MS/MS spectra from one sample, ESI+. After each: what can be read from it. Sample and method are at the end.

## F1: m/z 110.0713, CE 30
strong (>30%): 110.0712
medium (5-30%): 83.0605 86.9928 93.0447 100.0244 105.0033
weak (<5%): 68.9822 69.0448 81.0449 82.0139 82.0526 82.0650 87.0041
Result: Ion formula C5H8N3+; adduct and structure open. May be an in-source fragment.

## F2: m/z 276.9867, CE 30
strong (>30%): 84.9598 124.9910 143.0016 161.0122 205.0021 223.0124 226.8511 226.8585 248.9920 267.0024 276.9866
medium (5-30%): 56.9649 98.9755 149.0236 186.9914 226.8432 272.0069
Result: Reads as calcium adduct ion (CaC7H9O9+). This scan alone may not settle the call.

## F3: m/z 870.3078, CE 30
strong (>30%): 126.0549 [C6H8NO2+] 138.0549 [C7H8NO2+] 204.0865 [C8H14NO5+] 226.8393 226.8532 226.8582 870.3029 [C32H56NO26+ precursor]
medium (5-30%): 163.0602 [C6H11O5+] 168.0657 [C8H10NO3+] 186.0762 [C8H12NO4+] 222.0969 [C8H16NO6+] 384.1502 [C14H26NO11+] 546.2028 [C20H36NO16+] 690.2436 [C26H44NO20+ (loss of C6H12O6)] 708.2555 [C26H46NO21+ (loss of C6H10O5)] 852.2991 [C32H54NO25+ (loss of H2O)]
Result: Ion formula C32H56NO26+; adduct and structure open. Class: Organooxygen compounds.

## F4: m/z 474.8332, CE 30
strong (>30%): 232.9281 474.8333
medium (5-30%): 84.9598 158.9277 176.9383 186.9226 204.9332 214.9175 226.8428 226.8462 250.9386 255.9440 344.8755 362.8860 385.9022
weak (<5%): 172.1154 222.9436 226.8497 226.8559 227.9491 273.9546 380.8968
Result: Likely inorganic or metal-containing ion.

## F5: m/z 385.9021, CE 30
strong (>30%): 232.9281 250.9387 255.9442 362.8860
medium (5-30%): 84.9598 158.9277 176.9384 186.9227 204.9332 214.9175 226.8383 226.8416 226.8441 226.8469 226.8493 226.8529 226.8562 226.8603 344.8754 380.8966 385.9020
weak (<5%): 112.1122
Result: Likely inorganic or metal-containing ion.

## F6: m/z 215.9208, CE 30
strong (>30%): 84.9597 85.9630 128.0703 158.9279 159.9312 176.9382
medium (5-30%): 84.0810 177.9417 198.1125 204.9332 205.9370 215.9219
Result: Likely inorganic or metal-containing ion.

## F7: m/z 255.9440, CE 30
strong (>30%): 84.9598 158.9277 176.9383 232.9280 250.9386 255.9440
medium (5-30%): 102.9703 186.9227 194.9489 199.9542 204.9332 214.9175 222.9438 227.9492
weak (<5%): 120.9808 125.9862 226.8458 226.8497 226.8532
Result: Likely inorganic or metal-containing ion.

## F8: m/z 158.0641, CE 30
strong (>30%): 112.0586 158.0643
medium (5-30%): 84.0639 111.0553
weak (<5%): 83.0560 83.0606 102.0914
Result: Ion formula C6H9N2O3+; adduct and structure open. What was isolated is the M+1 isotope of that ion.

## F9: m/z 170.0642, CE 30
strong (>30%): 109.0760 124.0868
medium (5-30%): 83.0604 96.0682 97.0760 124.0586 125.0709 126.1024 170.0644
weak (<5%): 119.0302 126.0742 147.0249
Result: Unknown.

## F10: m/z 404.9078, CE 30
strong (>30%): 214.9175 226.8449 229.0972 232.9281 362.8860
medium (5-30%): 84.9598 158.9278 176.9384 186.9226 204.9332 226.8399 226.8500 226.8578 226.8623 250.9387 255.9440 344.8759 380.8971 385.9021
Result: Likely inorganic or metal-containing ion.

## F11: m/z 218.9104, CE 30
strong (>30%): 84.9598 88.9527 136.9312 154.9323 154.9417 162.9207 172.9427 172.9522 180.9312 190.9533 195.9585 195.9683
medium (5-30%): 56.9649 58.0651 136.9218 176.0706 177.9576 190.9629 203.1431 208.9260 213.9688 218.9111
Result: Likely inorganic or metal-containing ion.

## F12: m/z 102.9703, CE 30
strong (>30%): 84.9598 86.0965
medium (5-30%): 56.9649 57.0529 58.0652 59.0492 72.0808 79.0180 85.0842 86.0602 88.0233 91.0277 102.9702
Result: Losses from the precursor: H2O to 84.9598, CH2O2 to 56.9649.

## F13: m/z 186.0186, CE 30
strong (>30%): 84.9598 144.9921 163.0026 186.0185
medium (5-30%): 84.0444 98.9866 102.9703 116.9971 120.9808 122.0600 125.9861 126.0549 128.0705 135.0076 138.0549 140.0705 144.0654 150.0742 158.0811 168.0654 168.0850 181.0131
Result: No annotation.

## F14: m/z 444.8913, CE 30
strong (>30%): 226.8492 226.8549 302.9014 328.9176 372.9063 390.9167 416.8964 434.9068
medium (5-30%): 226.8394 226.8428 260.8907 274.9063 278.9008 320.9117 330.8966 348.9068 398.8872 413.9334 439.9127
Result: Best ion formula, uncertain: C15H11Br2O6+.

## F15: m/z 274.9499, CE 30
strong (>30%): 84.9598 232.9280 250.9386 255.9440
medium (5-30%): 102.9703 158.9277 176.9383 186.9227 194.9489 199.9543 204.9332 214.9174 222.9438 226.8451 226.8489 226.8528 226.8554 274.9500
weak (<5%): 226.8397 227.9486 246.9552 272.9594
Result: Likely inorganic or metal-containing ion.

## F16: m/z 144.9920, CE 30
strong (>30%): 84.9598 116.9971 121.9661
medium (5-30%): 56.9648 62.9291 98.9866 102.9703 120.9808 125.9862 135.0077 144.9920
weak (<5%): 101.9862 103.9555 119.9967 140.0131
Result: Likely inorganic or metal-containing ion.

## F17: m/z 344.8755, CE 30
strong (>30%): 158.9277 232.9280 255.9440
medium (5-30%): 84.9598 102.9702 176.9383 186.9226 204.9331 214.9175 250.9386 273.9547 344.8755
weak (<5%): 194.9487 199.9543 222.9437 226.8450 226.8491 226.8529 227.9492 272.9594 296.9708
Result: Likely inorganic or metal-containing ion.

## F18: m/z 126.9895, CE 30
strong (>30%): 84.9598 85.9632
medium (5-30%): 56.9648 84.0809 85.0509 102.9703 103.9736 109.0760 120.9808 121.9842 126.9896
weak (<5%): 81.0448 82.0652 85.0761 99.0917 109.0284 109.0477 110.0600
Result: Likely inorganic or metal-containing ion.

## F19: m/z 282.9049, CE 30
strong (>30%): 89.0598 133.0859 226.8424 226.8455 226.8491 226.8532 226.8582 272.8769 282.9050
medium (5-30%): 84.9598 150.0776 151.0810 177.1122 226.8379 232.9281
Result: No confident match or formula.

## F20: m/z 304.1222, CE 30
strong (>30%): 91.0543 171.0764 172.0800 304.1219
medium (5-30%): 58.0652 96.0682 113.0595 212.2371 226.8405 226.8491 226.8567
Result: Ion C12H19N2O7+, likely [M+H]+ of C12H18N2O7; structure open. What was isolated is the M+1 isotope of that ion.

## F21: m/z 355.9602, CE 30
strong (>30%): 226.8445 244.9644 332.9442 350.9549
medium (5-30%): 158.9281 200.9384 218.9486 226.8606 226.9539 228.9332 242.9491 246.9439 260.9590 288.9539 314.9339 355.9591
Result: Likely inorganic or metal-containing ion.

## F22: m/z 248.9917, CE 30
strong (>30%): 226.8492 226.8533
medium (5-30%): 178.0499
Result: Likely inorganic or metal-containing ion.
